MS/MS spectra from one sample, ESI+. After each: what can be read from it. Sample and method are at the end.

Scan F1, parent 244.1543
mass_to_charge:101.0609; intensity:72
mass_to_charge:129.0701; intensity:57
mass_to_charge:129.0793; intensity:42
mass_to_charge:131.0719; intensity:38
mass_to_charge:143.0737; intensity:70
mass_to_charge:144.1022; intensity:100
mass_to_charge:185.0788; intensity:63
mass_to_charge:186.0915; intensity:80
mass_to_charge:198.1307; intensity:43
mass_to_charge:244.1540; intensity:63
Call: Best ion formula, uncertain: C12H22NO4+. This scan alone may not settle the call. Some main peaks are unassigned, so the spectrum may be mixed. Elutes at 2.1 min. Energy setting: 15.

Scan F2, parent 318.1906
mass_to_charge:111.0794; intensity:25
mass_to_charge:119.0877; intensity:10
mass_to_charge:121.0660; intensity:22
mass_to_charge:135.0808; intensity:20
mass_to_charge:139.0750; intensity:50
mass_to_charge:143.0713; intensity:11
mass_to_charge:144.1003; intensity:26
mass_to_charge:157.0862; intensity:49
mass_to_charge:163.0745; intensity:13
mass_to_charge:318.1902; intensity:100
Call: Probably CAR 8:1;O2, C15H27NO6, as [M+H]+. This scan alone may not settle the call. (p = 0.73). Elutes at 2.1 min. Energy setting: 15.
Annotated peaks: 318.1902: precursor; 163.0745: C10H11O2+ (C5H17NO4 lost); 157.0862: C8H13O3+ (C7H15NO3 lost); 143.0713: C7H11O3+ (C8H17NO3 lost); 139.0750: C8H11O2+ (C7H17NO4 lost); 135.0808: C9H11O+ (C6H17NO5 lost); 121.0660: C8H9O+ (C7H19NO5 lost); 111.0794: C7H11O+

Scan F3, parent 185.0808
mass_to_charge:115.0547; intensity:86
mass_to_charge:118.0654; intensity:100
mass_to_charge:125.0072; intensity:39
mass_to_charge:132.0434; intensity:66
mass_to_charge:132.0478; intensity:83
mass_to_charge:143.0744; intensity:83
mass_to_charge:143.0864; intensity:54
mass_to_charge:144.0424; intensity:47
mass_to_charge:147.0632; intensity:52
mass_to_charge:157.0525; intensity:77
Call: Fragments with one fitting formula: 118.0654 C8H8N+. Candidate ion formulas, none certain: C10H9N4+ 0.13. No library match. Elutes at 2.1 min. Energy setting: 15.

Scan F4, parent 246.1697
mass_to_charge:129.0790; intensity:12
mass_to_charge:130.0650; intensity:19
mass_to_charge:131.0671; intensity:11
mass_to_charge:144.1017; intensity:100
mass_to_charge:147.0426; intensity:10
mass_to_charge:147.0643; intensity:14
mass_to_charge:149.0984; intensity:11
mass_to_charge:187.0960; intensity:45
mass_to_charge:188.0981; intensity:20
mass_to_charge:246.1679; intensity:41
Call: Best ion formula, uncertain: C12H24NO4+. (p = 0.58). Elutes at 2.2 min. Energy setting: 15.
Annotated peaks: 246.1679: precursor; 187.0960: C9H15O4+ (C3H9N lost); 147.0643: C6H11O4+ (C6H13N lost); 144.1017: C7H14NO2+ (C5H10O2 lost); 130.0650: C9H8N+ (C3H16O4 lost)

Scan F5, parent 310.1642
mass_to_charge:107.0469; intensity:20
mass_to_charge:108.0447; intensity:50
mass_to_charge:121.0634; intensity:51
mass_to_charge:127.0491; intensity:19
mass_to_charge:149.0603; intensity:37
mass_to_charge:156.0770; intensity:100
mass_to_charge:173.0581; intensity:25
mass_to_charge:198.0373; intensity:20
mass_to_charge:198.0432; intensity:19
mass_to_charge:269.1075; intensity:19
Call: The ion is C16H24NO5+. This scan alone may not settle the call. Elutes at 2.2 min. Energy setting: 15.

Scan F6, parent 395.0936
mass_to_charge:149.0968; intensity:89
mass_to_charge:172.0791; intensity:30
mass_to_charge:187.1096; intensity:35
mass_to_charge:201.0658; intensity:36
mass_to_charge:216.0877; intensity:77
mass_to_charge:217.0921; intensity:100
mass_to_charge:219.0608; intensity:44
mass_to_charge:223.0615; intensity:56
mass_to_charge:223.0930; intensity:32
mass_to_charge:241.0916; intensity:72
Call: Best ion formula, uncertain: C16H20NaO10+. This scan alone may not settle the call. Elutes at 2.2 min. Energy setting: 15.

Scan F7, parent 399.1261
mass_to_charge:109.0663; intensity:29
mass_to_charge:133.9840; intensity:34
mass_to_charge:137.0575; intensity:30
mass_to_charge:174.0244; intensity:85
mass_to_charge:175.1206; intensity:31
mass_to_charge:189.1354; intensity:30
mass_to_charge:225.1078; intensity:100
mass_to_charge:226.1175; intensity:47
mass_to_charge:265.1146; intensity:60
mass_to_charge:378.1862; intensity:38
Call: Best ion formula, uncertain: C17H20N4NaO6+. Another ion of the same compound would help confirm this. Elutes at 2.3 min. Energy setting: 15.

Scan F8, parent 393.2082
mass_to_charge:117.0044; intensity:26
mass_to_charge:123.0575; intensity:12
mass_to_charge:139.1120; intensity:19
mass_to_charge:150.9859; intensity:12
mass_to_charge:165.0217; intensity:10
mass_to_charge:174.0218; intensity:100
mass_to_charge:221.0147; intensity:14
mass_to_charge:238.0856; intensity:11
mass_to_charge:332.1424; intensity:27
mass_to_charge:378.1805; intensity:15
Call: Best ion formula, uncertain: C16H34NaO9+. Another ion of the same compound would help confirm this. Some main peaks are unassigned, so the spectrum may be mixed. Elutes at 2.3 min. Energy setting: 15.

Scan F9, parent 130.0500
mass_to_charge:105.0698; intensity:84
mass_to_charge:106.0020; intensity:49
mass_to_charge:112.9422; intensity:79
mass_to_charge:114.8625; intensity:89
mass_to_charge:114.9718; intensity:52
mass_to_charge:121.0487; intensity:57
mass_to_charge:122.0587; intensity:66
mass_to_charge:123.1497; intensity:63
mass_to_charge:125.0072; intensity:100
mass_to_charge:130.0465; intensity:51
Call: Best ion formula, uncertain: C5H8NO3+. Some main peaks are unassigned, so the spectrum may be mixed. Elutes at 2.3 min. Energy setting: 15.

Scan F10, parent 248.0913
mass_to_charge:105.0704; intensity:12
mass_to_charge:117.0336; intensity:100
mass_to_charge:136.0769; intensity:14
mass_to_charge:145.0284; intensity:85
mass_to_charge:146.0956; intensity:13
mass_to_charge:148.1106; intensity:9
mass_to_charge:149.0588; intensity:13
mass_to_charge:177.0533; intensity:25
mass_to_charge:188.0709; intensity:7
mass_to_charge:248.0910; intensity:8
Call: Ion C13H14NO4+, likely [M+H]+ of C13H13NO4; structure open. (p = 0.77). Elutes at 2.3 min. Energy setting: 15.
Ranked candidates for C13H13NO4 [M+H]+: 2-cyanoethyl (E)-3-(4-hydroxy-3-methoxyphenyl)prop-2-enoate, COc1cc(C=CC(=O)OCCC#N)ccc1O, p=0.22; C=CC(=O)NC(=O)C=Cc1ccc(O)c(OC)c1 (in silico), p=0.04; not listed, p=0.74
Annotated peaks: 248.0910: precursor; 188.0709: C11H10NO2+ (C2H4O2 lost); 177.0533: C10H9O3+ (C3H5NO lost); 149.0588: C9H9O2+ (C4H5NO2 lost); 146.0956: C10H12N+ (C3H2O4 lost); 145.0284: C9H5O2+ (C4H9NO2 lost); 136.0769: C8H10NO+ (C5H4O3 lost); 117.0336: C8H5O+ (C5H9NO3 lost); 105.0704: C8H9+ (C5H5NO4 lost)

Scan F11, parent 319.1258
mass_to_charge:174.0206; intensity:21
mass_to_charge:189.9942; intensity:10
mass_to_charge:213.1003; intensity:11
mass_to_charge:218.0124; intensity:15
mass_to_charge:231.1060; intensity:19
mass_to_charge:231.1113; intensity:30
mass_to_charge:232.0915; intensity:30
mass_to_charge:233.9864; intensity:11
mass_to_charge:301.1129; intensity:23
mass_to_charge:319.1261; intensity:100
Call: The ion is C14H20N2NaO5+. This scan alone may not settle the call. Elutes at 2.4 min. Energy setting: 15.

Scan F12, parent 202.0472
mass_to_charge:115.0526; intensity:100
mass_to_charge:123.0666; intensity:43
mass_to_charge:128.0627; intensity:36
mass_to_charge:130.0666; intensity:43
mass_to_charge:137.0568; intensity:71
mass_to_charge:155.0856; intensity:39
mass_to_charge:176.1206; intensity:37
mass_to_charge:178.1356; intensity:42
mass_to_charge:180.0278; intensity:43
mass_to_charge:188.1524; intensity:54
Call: Best ion formula, uncertain: C9H9NNaO3+. Some main peaks are unassigned, so the spectrum may be mixed. Elutes at 2.4 min. Energy setting: 15.

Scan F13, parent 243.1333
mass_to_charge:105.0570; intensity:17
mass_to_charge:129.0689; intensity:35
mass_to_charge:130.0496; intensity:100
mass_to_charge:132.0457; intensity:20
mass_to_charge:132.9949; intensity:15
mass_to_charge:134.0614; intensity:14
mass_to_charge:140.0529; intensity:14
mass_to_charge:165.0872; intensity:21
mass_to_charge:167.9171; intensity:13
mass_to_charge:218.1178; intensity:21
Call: Ion C11H19N2O4+, likely [M+H]+ of C11H18N2O4; structure open. Class: Carboxylic acids and derivatives. This scan alone may not settle the call. (p = 0.88). Elutes at 2.4 min. Energy setting: 15.
Ranked candidates for C11H18N2O4 [M+H]+: C=CCCCC(=O)NC(CCC(N)=O)C(=O)O (in silico), p=0.15; not listed, p=0.85
Annotated peaks: 165.0872: C5H13N2O4+ (C6H6 lost); 134.0614: C8H8NO+ (C3H11NO3 lost); 132.0457: C8H6NO+ (C3H13NO3 lost); 130.0496: C5H8NO3+ (C6H11NO lost); 129.0689: C10H9+ (CH10N2O4 lost)

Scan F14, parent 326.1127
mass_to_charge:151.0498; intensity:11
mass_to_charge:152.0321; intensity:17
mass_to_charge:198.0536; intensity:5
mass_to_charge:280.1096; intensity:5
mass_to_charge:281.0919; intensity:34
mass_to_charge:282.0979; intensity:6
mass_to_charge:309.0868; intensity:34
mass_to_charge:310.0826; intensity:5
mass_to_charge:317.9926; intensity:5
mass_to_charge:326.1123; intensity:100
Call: [M+Na]+ of C15H17N3O4; best candidate, uncertain: indol-3-ylacetylglutamine, NC(=O)CCC(NC(=O)Cc1c[nH]c2ccccc12)C(=O)O. Class: Carboxylic acids and derivatives. This scan alone may not settle the call. (p = 0.69). Elutes at 2.4 min. Energy setting: 15.
Ranked candidates for C15H17N3O4 [M+Na]+: indol-3-ylacetylglutamine, NC(=O)CCC(NC(=O)Cc1c[nH]c2ccccc12)C(=O)O, p=0.69; NC(=O)CCC(NC(=O)Cc1cc2ccccc2[nH]1)C(=O)O, p=0.03; not listed, p=0.28
Annotated peaks: 326.1123: precursor; 310.0826: C14H13N3NaO4+ (CH4 lost); 309.0868: C15H14N2NaO4+ (NH3 lost); 281.0919: C14H14N2NaO3+ (CH3NO lost); 152.0321: C5H7NNaO3+ (C10H10N2O lost); 151.0498: C7H7N2O2+ (C8H10NNaO2 lost)

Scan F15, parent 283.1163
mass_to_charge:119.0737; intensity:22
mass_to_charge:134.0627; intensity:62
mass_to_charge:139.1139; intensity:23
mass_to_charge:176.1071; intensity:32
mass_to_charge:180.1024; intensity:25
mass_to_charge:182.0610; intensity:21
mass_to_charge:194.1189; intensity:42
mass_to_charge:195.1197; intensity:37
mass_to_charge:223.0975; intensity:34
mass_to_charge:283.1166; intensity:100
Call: No formula scored well. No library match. Elutes at 2.5 min. Energy setting: 15.

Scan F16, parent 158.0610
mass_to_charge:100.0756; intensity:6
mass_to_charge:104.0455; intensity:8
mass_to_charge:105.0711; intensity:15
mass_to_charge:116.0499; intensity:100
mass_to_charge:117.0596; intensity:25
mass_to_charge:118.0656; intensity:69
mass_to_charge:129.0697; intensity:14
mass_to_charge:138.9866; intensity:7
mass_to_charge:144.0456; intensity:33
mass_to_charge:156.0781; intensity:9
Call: The ion is C10H8NO+. This scan alone may not settle the call. (p = 0.96). Elutes at 2.5 min. Energy setting: 15.
Annotated peaks: 144.0456: C9H6NO+ (CH2 lost); 116.0499: C8H6N+ (C2H2O lost)

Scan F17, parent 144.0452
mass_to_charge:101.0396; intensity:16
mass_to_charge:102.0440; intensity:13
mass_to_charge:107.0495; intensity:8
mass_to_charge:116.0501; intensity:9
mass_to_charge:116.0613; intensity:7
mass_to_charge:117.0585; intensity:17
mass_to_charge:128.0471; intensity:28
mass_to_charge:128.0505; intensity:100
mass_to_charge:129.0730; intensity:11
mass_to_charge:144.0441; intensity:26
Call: Best ion formula, uncertain: C9H6NO+. This scan alone may not settle the call. Elutes at 2.5 min. Energy setting: 15.

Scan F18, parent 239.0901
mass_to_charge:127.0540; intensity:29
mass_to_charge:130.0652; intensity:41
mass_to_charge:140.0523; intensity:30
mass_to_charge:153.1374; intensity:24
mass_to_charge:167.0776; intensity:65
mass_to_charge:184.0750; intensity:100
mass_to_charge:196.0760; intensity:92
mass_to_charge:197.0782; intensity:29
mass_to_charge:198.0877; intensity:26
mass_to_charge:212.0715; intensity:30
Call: Fragments with one fitting formula: 130.0652 C9H8N+. No formula scored well. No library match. Elutes at 2.6 min. Energy setting: 15.

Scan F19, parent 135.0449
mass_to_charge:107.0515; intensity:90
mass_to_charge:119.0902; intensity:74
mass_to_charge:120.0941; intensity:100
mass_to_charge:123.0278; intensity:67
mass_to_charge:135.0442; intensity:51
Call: The ion is C8H7O2+. This scan alone may not settle the call. Some main peaks are unassigned, so the spectrum may be mixed. Elutes at 2.6 min. Energy setting: 15.

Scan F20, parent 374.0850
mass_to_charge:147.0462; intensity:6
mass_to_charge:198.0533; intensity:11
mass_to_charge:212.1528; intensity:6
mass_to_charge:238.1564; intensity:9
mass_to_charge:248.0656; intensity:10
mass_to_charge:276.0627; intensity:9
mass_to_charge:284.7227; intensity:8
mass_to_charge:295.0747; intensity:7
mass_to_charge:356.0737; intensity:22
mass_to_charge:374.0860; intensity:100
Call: Neutral losses: H2O to 356.0737, C6H8O6 to 198.0533. No formula scored well. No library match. Elutes at 2.6 min. Energy setting: 15.

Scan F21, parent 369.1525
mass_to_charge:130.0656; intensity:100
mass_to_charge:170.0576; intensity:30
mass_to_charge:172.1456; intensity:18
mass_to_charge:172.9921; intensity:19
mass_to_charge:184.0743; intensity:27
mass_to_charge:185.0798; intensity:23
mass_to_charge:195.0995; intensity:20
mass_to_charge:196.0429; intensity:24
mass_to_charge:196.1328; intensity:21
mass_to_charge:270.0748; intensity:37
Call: Best ion formula, uncertain: C16H26NaO8+. This scan alone may not settle the call. Some main peaks are unassigned, so the spectrum may be mixed. Elutes at 2.7 min. Energy setting: 15.

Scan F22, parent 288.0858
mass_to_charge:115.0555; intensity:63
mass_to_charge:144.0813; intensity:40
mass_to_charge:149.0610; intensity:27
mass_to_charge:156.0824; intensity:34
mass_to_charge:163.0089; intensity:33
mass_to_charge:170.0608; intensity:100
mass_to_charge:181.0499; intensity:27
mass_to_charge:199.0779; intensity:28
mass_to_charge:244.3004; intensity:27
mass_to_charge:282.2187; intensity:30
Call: Best ion formula, uncertain: C15H14NO5+. Some main peaks are unassigned, so the spectrum may be mixed. Elutes at 2.7 min. Energy setting: 15.

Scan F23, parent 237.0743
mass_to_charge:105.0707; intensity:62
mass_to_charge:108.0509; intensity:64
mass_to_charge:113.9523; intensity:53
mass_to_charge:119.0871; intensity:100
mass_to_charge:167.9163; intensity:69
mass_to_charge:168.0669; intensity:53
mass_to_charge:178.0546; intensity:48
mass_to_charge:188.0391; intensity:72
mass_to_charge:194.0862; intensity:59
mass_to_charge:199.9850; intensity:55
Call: Fragments with one fitting formula: 105.0707 C8H9+. No formula scored well. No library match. Elutes at 2.8 min. Energy setting: 15.

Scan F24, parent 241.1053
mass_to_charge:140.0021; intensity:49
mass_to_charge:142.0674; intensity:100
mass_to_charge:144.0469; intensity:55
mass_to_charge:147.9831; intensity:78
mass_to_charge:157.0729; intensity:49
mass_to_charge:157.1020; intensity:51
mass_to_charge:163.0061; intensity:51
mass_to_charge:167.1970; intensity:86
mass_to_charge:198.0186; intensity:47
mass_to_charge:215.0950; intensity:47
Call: Fragments with one fitting formula: 157.1020 C12H13+. No formula scored well. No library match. Elutes at 2.8 min. Energy setting: 15.

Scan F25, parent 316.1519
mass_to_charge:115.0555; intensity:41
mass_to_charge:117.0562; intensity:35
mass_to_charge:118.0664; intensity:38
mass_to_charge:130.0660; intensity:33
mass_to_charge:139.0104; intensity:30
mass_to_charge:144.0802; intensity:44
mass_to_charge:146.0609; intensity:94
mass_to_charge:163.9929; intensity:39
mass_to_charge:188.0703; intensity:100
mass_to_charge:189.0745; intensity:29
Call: Best ion formula, uncertain: C16H23NNaO4+. Another ion of the same compound would help confirm this. Elutes at 2.8 min. Energy setting: 15.

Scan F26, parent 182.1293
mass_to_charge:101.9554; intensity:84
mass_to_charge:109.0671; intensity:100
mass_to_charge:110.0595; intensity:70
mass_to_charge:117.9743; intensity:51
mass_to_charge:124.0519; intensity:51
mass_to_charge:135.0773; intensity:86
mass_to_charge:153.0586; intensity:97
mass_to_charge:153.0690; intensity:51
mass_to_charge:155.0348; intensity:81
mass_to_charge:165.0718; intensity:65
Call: The ion is C9H16N3O+. This scan alone may not settle the call. Some main peaks are unassigned, so the spectrum may be mixed. Elutes at 2.8 min. Energy setting: 15.

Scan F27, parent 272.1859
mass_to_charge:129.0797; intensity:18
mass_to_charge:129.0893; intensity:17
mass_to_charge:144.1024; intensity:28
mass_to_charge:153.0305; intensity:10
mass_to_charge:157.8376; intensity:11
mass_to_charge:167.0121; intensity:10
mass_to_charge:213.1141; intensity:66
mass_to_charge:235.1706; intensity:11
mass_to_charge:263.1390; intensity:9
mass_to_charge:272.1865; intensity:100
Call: Best ion formula, uncertain: C14H26NO4+. (p = 0.55). Elutes at 2.8 min. Energy setting: 15.
Annotated peaks: 272.1865: precursor; 213.1141: C11H17O4+ (C3H9N lost); 144.1024: C7H14NO2+ (C7H12O2 lost)

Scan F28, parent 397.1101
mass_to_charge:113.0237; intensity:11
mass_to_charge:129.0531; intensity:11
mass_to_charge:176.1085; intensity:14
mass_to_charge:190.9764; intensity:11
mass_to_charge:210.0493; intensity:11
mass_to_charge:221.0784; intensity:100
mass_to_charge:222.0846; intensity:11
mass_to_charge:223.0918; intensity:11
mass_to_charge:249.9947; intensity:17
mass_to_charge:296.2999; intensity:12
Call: Best ion formula, uncertain: C16H22NaO10+. (p = 0.60). Elutes at 2.9 min. Energy setting: 15.
Annotated peaks: 221.0784: C10H14NaO4+ (C6H8O6 lost); 129.0531: C4H10NaO3+; 113.0237: C5H5O3+

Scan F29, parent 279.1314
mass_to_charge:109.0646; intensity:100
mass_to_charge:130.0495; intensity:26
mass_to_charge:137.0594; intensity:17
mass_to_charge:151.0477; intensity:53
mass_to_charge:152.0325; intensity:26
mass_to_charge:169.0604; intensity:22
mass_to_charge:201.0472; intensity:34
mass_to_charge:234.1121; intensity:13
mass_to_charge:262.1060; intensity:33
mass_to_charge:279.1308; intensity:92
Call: Best ion formula, uncertain: C12H20N2NaO4+. This scan alone may not settle the call. (p = 0.84). Elutes at 2.9 min. Energy setting: 15.
Annotated peaks: 279.1308: precursor; 262.1060: C12H17NNaO4+ (NH3 lost); 234.1121: C11H17NNaO3+ (CH3NO lost); 169.0604: C7H9N2O3+ (C5H11NaO lost); 152.0325: C5H7NNaO3+ (C7H13NO lost); 151.0477: C5H8N2NaO2+ (C7H12O2 lost); 137.0594: C8H9O2+ (C4H11N2NaO2 lost); 130.0495: C5H8NO3+ (C7H12NNaO lost); 109.0646: C7H9O+ (C5H11N2NaO3 lost)

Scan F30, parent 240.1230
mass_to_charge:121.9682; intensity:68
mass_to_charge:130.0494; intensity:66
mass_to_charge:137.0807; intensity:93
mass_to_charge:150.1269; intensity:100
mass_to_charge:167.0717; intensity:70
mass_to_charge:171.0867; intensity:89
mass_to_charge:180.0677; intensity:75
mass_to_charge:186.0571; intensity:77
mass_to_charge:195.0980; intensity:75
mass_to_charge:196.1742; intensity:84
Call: Best ion formula, uncertain: C12H18NO4+. Some main peaks are unassigned, so the spectrum may be mixed. Elutes at 3.0 min. Energy setting: 15.

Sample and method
Mass spectrometer: Waters SYNAPT G2-S
